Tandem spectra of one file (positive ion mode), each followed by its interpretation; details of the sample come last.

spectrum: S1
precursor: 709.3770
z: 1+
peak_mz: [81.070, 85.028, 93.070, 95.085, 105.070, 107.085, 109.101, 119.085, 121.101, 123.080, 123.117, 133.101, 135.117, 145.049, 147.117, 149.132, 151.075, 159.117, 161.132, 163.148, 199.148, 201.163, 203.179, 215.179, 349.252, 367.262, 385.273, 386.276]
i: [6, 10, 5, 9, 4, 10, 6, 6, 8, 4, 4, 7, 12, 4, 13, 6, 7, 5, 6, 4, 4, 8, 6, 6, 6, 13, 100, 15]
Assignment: Precursor loses C12H20O10 to 385.273. Small ions: 161.132 C12H17+, 159.117 C12H15+, 149.132 C11H17+, 147.117 C11H15+, 135.117 C10H15+, 133.101 C10H13+, 119.085 C9H11+, 109.101 C8H13+, 107.085 C8H11+, 95.085 C7H11+, 93.070 C7H9+, 85.028 C4H5O2+, 81.070 C6H9+. Tentative formulas, best first: C37H57O13+ 0.37. Elutes at 4.7 min.

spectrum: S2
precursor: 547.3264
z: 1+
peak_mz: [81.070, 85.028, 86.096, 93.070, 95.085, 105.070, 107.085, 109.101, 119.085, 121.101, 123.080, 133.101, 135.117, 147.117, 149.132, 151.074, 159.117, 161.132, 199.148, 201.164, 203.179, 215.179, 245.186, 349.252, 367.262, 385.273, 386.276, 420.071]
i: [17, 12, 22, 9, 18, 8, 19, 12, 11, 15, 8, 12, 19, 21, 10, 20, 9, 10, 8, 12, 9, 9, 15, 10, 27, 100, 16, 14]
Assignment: Precursor loses C6H10O5 to 385.273, C6H12O6 to 367.262. Small ions: 161.132 C12H17+, 159.117 C12H15+, 149.132 C11H17+, 147.117 C11H15+, 135.117 C10H15+, 133.101 C10H13+, 123.080 C8H11O+, 119.085 C9H11+, 109.101 C8H13+, 107.085 C8H11+, 105.070 C8H9+, 95.085 C7H11+, 93.070 C7H9+, 86.096 C5H12N+, 85.028 C4H5O2+, 81.070 C6H9+. Possible markers: 86.096 (leucine or isoleucine immonium). Elutes at 4.7 min.

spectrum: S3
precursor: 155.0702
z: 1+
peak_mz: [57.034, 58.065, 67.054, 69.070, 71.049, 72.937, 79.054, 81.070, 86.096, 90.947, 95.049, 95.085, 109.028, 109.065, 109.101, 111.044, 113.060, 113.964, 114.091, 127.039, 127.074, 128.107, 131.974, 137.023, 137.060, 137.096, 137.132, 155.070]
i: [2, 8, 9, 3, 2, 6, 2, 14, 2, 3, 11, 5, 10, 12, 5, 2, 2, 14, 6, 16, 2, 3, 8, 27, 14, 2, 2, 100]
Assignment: Ion C8H11O3+, likely [M+H]+ of C8H10O3; structure open. Estimated probability 0.74. Elutes at 4.7 min.
Peaks: 155.070 C8H11O3+ (precursor) | 137.060 C8H9O2+ | 127.074 C7H11O2+ | 127.039 C6H7O3+ | 113.060 C6H9O2+ | 111.044 C6H7O2+ | 109.065 C7H9O+ | 109.028 C6H5O2+ | 95.049 C6H7O+ | 81.070 C6H9+ | 79.054 C6H7+ | 71.049 C4H7O+ | 69.070 C5H9+ | 67.054 C5H7+ | 57.034 C3H5O+

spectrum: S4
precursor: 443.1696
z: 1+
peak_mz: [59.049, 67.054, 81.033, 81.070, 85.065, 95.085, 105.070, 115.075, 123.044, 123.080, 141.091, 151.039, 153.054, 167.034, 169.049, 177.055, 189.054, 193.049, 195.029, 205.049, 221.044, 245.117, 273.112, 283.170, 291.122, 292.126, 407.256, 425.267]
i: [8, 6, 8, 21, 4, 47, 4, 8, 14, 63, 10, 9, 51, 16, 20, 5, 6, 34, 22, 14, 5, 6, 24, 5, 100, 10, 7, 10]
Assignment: Tentative composition C24H27O8+. Estimated probability 0.57. Elutes at 4.7 min.
Peaks: 291.122 C16H19O5+ | 283.170 C19H23O2+ | 273.112 C16H17O4+ | 245.117 C15H17O3+ | 221.044 C11H9O5+ | 205.049 C11H9O4+ | 195.029 C9H7O5+ | 193.049 C10H9O4+ | 189.054 C11H9O3+ | 177.055 C10H9O3+ | 169.049 C8H9O4+ | 167.034 C8H7O4+ | 153.054 C8H9O3+ | 151.039 C8H7O3+ | 141.091 C8H13O2+ | 123.080 C8H11O+ | 123.044 C7H7O2+ | 115.075 C6H11O2+ | 105.070 C8H9+ | 95.085 C7H11+ | 85.065 C5H9O+ | 81.070 C6H9+ | 81.033 C5H5O+ | 67.054 C5H7+ | 59.049 C3H7O+

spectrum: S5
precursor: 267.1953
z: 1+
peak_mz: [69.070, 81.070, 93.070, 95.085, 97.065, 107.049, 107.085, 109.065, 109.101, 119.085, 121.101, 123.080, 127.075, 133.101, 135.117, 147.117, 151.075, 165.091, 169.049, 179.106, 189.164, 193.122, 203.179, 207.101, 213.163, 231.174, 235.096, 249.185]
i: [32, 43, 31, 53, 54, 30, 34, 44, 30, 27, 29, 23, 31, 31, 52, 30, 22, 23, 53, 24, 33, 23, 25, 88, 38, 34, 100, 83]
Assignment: Tentative composition C16H27O3+. Estimated probability 0.84. Elutes at 4.7 min.
Candidates for C16H26O3 [M+H]+, with the chance of each: 3,5-diethyl-5-(2-ethyl-5-oxohexyl)furan-2-one, CCC1=CC(CC)(CC(CC)CCC(C)=O)OC1=O 0.10 | Juvenile hormone II acid, CCC1(C)OC1CCC(C)=CCCC(C)=CC(=O)O 0.09 | something else 0.81
Peaks: 249.185 C16H25O2+ | 231.174 C16H23O+ | 213.163 C16H21+ | 203.179 C15H23+ | 193.122 C12H17O2+ | 189.164 C14H21+ | 179.106 C11H15O2+ | 165.091 C10H13O2+ | 151.075 C9H11O2+ | 147.117 C11H15+ | 135.117 C10H15+ | 133.101 C10H13+ | 127.075 C7H11O2+ | 123.080 C8H11O+ | 119.085 C9H11+ | 109.101 C8H13+ | 109.065 C7H9O+ | 107.085 C8H11+ | 107.049 C7H7O+ | 97.065 C6H9O+ | 95.085 C7H11+ | 93.070 C7H9+ | 81.070 C6H9+ | 69.070 C5H9+

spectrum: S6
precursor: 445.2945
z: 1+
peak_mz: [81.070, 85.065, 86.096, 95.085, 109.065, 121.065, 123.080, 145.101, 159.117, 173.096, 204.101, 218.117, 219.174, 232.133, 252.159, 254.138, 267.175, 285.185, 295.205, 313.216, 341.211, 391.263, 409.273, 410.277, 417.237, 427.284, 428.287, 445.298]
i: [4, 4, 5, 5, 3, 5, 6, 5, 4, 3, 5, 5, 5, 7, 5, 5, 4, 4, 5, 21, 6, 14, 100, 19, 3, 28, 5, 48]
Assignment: Ion C27H41O5+, likely [M+H]+ of C27H40O5; structure open. Estimated probability 0.89. Elutes at 4.7 min.
Peaks: 445.298 C27H41O5+ (precursor) | 427.284 C27H39O4+ | 409.273 C27H37O3+ | 391.263 C27H35O2+ | 341.211 C22H29O3+ | 313.216 C21H29O2+ | 295.205 C21H27O+ | 267.175 C19H23O+ | 219.174 C15H23O+ | 159.117 C12H15+ | 145.101 C11H13+ | 123.080 C8H11O+ | 121.065 C8H9O+ | 95.085 C7H11+ | 81.070 C6H9+

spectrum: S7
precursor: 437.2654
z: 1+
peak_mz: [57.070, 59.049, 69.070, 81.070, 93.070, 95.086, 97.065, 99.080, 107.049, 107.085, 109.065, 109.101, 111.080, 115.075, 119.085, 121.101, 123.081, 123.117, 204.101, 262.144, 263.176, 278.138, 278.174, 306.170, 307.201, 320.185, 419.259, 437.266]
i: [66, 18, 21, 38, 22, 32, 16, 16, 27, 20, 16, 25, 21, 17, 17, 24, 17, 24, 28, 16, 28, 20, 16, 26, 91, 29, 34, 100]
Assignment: Small ions: 123.117 C9H15+, 123.081 C8H11O+, 119.085 C9H11+, 115.075 C6H11O2+, 111.080 C7H11O+, 109.101 C8H13+, 109.065 C7H9O+, 107.085 C8H11+, 107.049 C7H7O+, 99.080 C6H11O+, 97.065 C6H9O+, 95.086 C7H11+, 93.070 C7H9+, 81.070 C6H9+, 69.070 C5H9+, 59.049 C3H7O+, 57.070 C4H9+. Tentative formulas, best first: C23H37N2O6+ 0.09. Elutes at 4.8 min.

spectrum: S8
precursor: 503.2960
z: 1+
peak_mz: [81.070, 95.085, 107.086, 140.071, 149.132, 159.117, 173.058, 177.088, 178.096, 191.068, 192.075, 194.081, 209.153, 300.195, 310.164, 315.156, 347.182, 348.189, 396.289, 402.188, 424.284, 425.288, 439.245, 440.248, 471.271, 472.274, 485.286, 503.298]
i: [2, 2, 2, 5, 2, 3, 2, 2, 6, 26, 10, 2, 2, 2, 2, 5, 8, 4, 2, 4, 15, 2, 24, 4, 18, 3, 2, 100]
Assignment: Tentative composition C27H44NaO7+. A better scan would help confirm this. Estimated probability 0.70. Elutes at 4.8 min.
Peaks: 503.298 C27H44NaO7+ (precursor) | 485.286 C27H42NaO6+ | 471.271 C26H40NaO6+ | 347.182 C18H28NaO5+ | 315.156 C17H24NaO4+ | 209.153 C13H21O2+ | 191.068 C9H12NaO3+ | 177.088 C9H14NaO2+ | 173.058 C9H10NaO2+ | 159.117 C12H15+ | 149.132 C11H17+ | 107.086 C8H11+ | 95.085 C7H11+ | 81.070 C6H9+

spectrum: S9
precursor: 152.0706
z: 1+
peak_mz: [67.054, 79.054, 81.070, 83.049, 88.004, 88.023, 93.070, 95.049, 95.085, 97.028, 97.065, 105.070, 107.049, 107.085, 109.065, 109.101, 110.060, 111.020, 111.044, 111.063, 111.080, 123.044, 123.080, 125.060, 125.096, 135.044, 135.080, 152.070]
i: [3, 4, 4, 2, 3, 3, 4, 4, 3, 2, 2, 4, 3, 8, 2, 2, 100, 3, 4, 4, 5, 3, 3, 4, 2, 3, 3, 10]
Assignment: Tentatively Acetaminophen, CC(=O)Nc1ccc(O)cc1 (C8H9NO2, [M+H]+). Estimated probability 0.50. Elutes at 4.8 min.
Candidates for C8H9NO2 [M+H]+, with the chance of each: Acetaminophen, CC(=O)Nc1ccc(O)cc1 0.50 | 3-Acetamidophenol, CC(=O)Nc1cccc(O)c1 0.13 | N-(6-oxocyclohexa-1,4-dien-1-yl)acetamide, CC(=O)NC1=CCC=CC1=O 0.03 | something else 0.34
Peaks: 152.070 C8H10NO2+ (precursor) | 125.060 C7H9O2+ | 111.044 C6H7O2+ | 110.060 C6H8NO+ | 93.070 C7H9+

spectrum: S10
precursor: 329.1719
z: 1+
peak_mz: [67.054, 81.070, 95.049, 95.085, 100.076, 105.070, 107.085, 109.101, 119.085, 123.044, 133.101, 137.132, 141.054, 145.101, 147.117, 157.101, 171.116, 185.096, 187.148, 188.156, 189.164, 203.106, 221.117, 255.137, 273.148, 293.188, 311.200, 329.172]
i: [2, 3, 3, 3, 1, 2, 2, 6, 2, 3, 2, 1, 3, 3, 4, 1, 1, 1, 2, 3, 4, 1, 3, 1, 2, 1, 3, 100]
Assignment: Ion C18H26NaO4+, likely [M+Na]+ of C18H26O4; structure open. Estimated probability 0.80. Elutes at 4.8 min.
Peaks: 329.172 C18H26NaO4+ (precursor) | 273.148 C17H21O3+ | 255.137 C17H19O2+ | 221.117 C13H17O3+ | 203.106 C13H15O2+ | 189.164 C14H21+ | 188.156 C14H20+• | 187.148 C14H19+ | 185.096 C13H13O+ | 171.116 C13H15+ | 157.101 C12H13+ | 147.117 C11H15+ | 145.101 C11H13+ | 141.054 C7H9O3+ | 137.132 C10H17+ | 133.101 C10H13+ | 123.044 C7H7O2+ | 119.085 C9H11+ | 109.101 C8H13+ | 107.085 C8H11+ | 105.070 C8H9+ | 95.085 C7H11+ | 95.049 C6H7O+ | 81.070 C6H9+ | 67.054 C5H7+

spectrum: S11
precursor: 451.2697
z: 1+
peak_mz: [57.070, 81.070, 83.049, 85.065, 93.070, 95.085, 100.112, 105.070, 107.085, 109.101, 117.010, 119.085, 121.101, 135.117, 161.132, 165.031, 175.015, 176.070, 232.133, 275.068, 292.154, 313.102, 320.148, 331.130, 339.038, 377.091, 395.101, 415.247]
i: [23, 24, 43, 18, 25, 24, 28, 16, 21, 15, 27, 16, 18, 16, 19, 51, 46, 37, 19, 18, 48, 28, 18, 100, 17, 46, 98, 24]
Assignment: Tentative composition C25H39O7+. A better scan would help confirm this. Some main peaks are unassigned, so the spectrum may be mixed. Elutes at 4.8 min.

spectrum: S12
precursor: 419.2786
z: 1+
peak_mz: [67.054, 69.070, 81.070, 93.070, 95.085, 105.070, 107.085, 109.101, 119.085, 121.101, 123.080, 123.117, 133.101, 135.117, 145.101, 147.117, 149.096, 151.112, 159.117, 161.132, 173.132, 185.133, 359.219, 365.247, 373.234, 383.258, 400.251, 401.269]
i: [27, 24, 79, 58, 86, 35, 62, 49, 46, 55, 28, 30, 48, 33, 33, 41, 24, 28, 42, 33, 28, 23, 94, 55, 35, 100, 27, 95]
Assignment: Ion C25H39O5+, likely [M+H]+ of C25H38O5; structure open. Estimated probability 0.85. Elutes at 4.8 min.
Peaks: 401.269 C25H37O4+ | 383.258 C25H35O3+ | 365.247 C25H33O2+ | 185.133 C14H17+ | 173.132 C13H17+ | 161.132 C12H17+ | 159.117 C12H15+ | 151.112 C10H15O+ | 149.096 C10H13O+ | 147.117 C11H15+ | 145.101 C11H13+ | 135.117 C10H15+ | 133.101 C10H13+ | 123.117 C9H15+ | 123.080 C8H11O+ | 119.085 C9H11+ | 109.101 C8H13+ | 107.085 C8H11+ | 105.070 C8H9+ | 95.085 C7H11+ | 93.070 C7H9+ | 81.070 C6H9+ | 69.070 C5H9+ | 67.054 C5H7+

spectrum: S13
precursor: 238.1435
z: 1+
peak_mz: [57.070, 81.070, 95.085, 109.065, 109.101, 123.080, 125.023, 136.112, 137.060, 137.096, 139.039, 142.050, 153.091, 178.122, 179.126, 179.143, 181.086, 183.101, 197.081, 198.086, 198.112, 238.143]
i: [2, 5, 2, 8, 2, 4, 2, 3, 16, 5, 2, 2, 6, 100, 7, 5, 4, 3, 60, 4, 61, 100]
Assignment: Tentative composition C13H20NO3+. Estimated probability 0.62. Elutes at 4.8 min.
Peaks: 238.143 C13H20NO3+ (precursor) | 198.112 C10H16NO3+ | 179.143 C12H19O+ | 178.122 C11H16NO+ | 153.091 C9H13O2+ | 137.096 C9H13O+ | 137.060 C8H9O2+ | 109.065 C7H9O+ | 81.070 C6H9+

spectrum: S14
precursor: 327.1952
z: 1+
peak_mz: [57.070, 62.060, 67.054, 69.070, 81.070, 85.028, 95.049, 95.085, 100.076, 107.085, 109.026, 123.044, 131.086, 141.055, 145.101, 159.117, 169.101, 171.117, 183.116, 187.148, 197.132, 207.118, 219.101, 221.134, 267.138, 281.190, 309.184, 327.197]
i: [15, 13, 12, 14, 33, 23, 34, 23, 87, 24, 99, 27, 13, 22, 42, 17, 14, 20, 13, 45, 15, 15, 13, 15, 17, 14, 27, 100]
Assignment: Composition C21H27O3+; not identified further. Estimated probability 1.00. Elutes at 4.9 min.
Peaks: 327.197 C21H27O3+ (precursor) | 309.184 C21H25O2+ | 281.190 C20H25O+ | 267.138 C18H19O2+ | 219.101 C13H15O3+ | 197.132 C15H17+ | 187.148 C14H19+ | 183.116 C14H15+ | 171.117 C13H15+ | 169.101 C13H13+ | 159.117 C12H15+ | 145.101 C11H13+ | 141.055 C7H9O3+ | 131.086 C10H11+ | 123.044 C7H7O2+ | 107.085 C8H11+ | 95.085 C7H11+ | 95.049 C6H7O+ | 85.028 C4H5O2+ | 81.070 C6H9+ | 69.070 C5H9+ | 67.054 C5H7+ | 57.070 C4H9+

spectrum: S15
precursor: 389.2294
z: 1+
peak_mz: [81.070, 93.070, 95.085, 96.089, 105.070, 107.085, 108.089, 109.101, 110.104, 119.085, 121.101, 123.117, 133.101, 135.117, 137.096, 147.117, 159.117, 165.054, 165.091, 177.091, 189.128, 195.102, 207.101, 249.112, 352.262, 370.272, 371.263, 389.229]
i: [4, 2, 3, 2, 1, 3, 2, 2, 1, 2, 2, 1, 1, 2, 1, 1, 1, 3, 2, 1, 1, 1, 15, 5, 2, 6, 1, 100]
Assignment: Ion C21H34NaO5+, likely [M+Na]+ of C21H34O5; structure open. A better scan would help confirm this. Estimated probability 0.87. Elutes at 4.9 min.
Peaks: 389.229 C21H34NaO5+ (precursor) | 249.112 C14H17O4+ | 207.101 C12H15O3+ | 195.102 C11H15O3+ | 189.128 C13H17O+ | 177.091 C11H13O2+ | 165.091 C10H13O2+ | 165.054 C9H9O3+ | 159.117 C12H15+ | 147.117 C11H15+ | 137.096 C9H13O+ | 135.117 C10H15+ | 133.101 C10H13+ | 123.117 C9H15+ | 119.085 C9H11+ | 109.101 C8H13+ | 107.085 C8H11+ | 105.070 C8H9+ | 95.085 C7H11+ | 93.070 C7H9+ | 81.070 C6H9+

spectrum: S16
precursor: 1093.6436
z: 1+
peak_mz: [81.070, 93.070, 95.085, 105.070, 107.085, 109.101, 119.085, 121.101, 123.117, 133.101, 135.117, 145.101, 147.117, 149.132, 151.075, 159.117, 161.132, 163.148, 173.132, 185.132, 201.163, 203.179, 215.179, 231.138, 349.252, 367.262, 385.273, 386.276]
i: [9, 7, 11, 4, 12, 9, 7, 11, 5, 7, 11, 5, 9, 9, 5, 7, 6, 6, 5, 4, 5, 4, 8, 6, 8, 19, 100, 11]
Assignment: Small ions: 163.148 C12H19+, 161.132 C12H17+, 159.117 C12H15+, 149.132 C11H17+, 147.117 C11H15+, 135.117 C10H15+, 133.101 C10H13+, 119.085 C9H11+, 109.101 C8H13+, 107.085 C8H11+, 95.085 C7H11+, 93.070 C7H9+, 81.070 C6H9+. Elutes at 4.9 min.

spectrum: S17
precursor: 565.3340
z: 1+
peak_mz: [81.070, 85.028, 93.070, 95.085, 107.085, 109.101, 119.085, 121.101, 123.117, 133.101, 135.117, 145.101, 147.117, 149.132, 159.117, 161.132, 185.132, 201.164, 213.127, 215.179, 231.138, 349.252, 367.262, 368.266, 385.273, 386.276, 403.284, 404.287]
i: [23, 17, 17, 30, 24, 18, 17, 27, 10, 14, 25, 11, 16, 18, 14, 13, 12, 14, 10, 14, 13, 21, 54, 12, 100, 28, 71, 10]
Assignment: Small ions: 161.132 C12H17+, 159.117 C12H15+, 149.132 C11H17+, 147.117 C11H15+, 145.101 C11H13+, 135.117 C10H15+, 133.101 C10H13+, 123.117 C9H15+, 119.085 C9H11+, 109.101 C8H13+, 107.085 C8H11+, 95.085 C7H11+, 93.070 C7H9+, 85.028 C4H5O2+, 81.070 C6H9+. Elutes at 4.9 min.

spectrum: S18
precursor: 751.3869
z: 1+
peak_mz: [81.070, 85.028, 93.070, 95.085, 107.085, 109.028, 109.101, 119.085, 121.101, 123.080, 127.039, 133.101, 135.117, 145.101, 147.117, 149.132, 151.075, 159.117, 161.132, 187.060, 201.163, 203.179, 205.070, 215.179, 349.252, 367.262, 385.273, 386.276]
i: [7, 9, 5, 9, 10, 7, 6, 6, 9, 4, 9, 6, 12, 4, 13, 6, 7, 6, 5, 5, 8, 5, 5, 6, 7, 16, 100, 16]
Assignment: Small ions: 161.132 C12H17+, 159.117 C12H15+, 149.132 C11H17+, 147.117 C11H15+, 135.117 C10H15+, 133.101 C10H13+, 127.039 C6H7O3+, 119.085 C9H11+, 109.101 C8H13+, 109.028 C6H5O2+, 107.085 C8H11+, 95.085 C7H11+, 93.070 C7H9+, 85.028 C4H5O2+, 81.070 C6H9+. Elutes at 4.9 min.

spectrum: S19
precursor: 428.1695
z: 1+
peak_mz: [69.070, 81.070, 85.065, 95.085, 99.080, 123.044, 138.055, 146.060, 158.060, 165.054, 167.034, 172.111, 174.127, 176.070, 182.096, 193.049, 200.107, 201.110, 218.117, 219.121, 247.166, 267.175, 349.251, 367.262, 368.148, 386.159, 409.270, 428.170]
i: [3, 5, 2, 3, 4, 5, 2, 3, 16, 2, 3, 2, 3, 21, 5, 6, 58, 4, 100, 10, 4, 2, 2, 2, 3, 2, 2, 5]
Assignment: Ion C23H26NO7+, likely [M+H]+ of C23H25NO7; structure open. Estimated probability 0.83. Elutes at 5.0 min.
Candidates for C23H25NO7 [M+H]+, with the chance of each: CC1CCCC(Nc2ccccc2C(=O)O)CC(=O)c2c(O)cc(O)cc2CC(=O)O1 (in silico) 0.18 | something else 0.82
Peaks: 428.170 C23H26NO7+ (precursor) | 218.117 C13H16NO2+ | 200.107 C13H14NO+ | 193.049 C10H9O4+ | 182.096 C13H12N+ | 176.070 C10H10NO2+ | 158.060 C10H8NO+ | 123.044 C7H7O2+ | 81.070 C6H9+

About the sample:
Organism: Alternaria
Instrument: Q Exactive
Study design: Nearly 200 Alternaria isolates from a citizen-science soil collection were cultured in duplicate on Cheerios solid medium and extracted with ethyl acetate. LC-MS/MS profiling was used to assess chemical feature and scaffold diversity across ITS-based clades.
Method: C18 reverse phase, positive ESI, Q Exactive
Extract: ethyl acetate
Material: fungal culture extract
Time: 3 weeks
Dataset: Chemical and Genetic Fungal Diversity
Tags: LCMS, ALTERNARIA
